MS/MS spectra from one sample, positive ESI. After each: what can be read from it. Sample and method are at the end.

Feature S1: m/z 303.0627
- [88.022, 12] = C3H6NS+
- [116.052, 42] = C5H10NS+
- [117.053, 5]
- [187.011, 7]
- [216.046, 5]
- [255.211, 4]
- [272.149, 2]
- [301.168, 2]
- [301.216, 4]
- [303.063, 100] = C10H20N2NaOS3+ precursor
Tentatively S-(diethylcarbamothioylsulfanyl) N,N-diethylcarbamothioate, CCN(CC)C(=O)SSC(=S)N(CC)CC (C10H20N2OS3, [M+Na]+). Another ion of the same compound would help confirm this. (p = 0.68). It comes off at 303 s.

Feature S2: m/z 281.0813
- [76.951, 2]
- [88.021, 15] = C3H6NS+
- [100.075, 3]
- [116.052, 100] = C5H10NS+ (piece *C(=S)N(CC)CC)
- [117.055, 3]
- [118.046, 2]
- [148.024, 48] = C5H10NS2+ (piece *SC(=S)N(CC)CC)
- [149.027, 3]
- [150.029, 2]
- [160.080, 2]
[M+H]+ of C10H20N2OS3, probably S-(diethylcarbamothioylsulfanyl) N,N-diethylcarbamothioate, CCN(CC)C(=O)SSC(=S)N(CC)CC. (p = 0.72). It comes off at 302 s.
Ranked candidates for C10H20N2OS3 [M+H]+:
S-(diethylcarbamothioylsulfanyl) N,N-diethylcarbamothioate, CCN(CC)C(=O)SSC(=S)N(CC)CC: 0.72
something else: 0.28

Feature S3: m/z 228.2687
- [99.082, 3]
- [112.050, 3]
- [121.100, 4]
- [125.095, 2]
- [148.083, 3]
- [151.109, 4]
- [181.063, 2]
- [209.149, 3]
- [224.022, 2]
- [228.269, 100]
Best ion formula, uncertain: C15H34N+. It comes off at 295 s.
